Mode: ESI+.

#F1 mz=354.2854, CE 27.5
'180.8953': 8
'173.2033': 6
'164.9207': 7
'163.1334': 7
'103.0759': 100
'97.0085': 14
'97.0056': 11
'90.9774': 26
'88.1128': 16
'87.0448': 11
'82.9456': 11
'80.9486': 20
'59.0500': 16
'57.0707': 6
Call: Tentatively CCCCOCCOCCOCOCCOCCOCCCC (C17H36O6, [M+NH4]+). Confidence 0.58. The spectrum may be mixed. It comes off at 1.7 min.
Possible structures for C17H36O6 [M+NH4]+ (probability): CCCCOCCOCCOCOCCOCCOCCCC, p=0.58; something else, p=0.42
Peak formulas, by exact mass: 163.1334 C8H19O3+ (C9H21NO3 lost); 103.0759 C5H11O2+; 87.0448 C4H7O2+; 59.0500 C3H7O+; 57.0707 C4H9+

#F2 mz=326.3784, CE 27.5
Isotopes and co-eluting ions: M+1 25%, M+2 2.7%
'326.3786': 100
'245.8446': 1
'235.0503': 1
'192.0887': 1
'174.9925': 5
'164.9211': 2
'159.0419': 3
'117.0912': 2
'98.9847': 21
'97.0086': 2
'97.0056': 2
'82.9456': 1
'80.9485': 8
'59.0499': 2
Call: By mass alone: 117.0912 C6H13O2+, 59.0499 C3H7O+. It comes off at 1.7 min.

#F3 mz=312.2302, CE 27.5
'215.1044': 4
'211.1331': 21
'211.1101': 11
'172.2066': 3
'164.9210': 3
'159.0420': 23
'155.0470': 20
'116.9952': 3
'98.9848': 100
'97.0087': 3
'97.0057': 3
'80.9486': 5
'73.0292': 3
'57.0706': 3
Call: Best ion formula, uncertain: C14H35NO4P+. Confidence 0.72. The spectrum may be mixed. It comes off at 1.7 min.
Peak formulas, by exact mass: 211.1101 C8H20O4P+ (C6H15N lost); 155.0470 C4H12O4P+ (C10H23N lost); 98.9848 H4O4P+

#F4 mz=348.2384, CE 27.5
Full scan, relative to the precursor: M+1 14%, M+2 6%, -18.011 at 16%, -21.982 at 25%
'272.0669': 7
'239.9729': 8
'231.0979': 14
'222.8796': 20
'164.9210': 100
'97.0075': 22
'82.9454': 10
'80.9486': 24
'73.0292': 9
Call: Best ion formula, uncertain: C17H34NO6+. The call may need more than this one scan. Much of the strong signal is not assigned to this ion. It comes off at 1.7 min.

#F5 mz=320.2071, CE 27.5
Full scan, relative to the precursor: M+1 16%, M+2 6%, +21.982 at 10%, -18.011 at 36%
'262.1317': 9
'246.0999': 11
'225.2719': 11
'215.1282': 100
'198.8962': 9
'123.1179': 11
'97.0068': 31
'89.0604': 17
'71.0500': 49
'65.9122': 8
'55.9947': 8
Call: Likely Tributyrin (C4:0), CCCC(=O)OCC(COC(=O)CCC)OC(=O)CCC (C15H26O6, [M+NH4]+). Confidence 0.76. It comes off at 1.7 min.
Possible structures for C15H26O6 [M+NH4]+ (probability): Tributyrin (C4:0), CCCC(=O)OCC(COC(=O)CCC)OC(=O)CCC, p=0.76; 2,3-bis(2-methylpropanoyloxy)propyl 2-methylpropanoate, CC(C)C(=O)OCC(COC(=O)C(C)C)OC(=O)C(C)C, p=0.04; something else, p=0.20
Peak formulas, by exact mass: 215.1282 C11H19O4+ (C4H11NO2 lost); 123.1179 C9H15+ (C6H15NO6 lost); 89.0604 C4H9O2+ from *OC(=O)CCC; 71.0500 C4H7O+ from *C(=O)CCC

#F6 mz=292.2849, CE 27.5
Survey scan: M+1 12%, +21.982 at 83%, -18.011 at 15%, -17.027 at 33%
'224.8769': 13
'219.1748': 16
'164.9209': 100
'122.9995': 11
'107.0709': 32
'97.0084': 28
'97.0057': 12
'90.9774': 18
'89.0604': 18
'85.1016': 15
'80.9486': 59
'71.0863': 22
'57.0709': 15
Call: Best ion formula, uncertain: C16H38NO3+. Much of the strong signal is not assigned to this ion. It comes off at 1.7 min.

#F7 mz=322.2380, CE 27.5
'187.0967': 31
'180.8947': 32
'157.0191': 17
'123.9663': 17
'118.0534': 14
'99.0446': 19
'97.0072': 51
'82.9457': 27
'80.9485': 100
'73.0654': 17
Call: Best ion formula, uncertain: C19H32NO3+. A better scan would help confirm this. Much of the strong signal is not assigned to this ion. The spectrum may be mixed. It comes off at 1.7 min.

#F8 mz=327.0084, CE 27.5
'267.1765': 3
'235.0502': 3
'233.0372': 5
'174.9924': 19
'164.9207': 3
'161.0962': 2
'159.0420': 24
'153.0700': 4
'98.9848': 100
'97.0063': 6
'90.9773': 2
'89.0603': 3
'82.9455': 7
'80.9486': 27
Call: Best ion formula, uncertain: C9H19Cl3O4P+. The spectrum may be mixed. It comes off at 1.7 min.

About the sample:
Species: Homo sapiens
Acquired on: Thermo Q Exactive Orbitrap
This injection: strain: TERT-hWA; time: day 6; material: Adipocyte spheroids; treatment: adipogenic differentiation cocktail; extract: hexane phase; method: hexane phase; reversed phase C18; positive mode
Study: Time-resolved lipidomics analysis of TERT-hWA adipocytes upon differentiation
